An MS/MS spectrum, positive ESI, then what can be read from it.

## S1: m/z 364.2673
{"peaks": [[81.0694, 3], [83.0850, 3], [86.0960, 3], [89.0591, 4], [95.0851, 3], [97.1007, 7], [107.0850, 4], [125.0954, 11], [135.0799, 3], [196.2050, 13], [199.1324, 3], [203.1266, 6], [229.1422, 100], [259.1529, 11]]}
Ion C18H38NO6+, likely [M+NH4]+ of C18H34O6; structure open. Some main peaks are unassigned, so the spectrum may be mixed. Observed at 9.8 min.

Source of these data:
Source given for the study: environmental samples
Study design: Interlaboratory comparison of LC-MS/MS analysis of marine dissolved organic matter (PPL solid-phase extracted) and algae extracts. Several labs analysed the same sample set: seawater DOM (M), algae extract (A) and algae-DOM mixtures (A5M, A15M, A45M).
Method: laboratory 30
Extract: PPL solid-phase extraction
Material: algae extract 45% in marine DOM
Study: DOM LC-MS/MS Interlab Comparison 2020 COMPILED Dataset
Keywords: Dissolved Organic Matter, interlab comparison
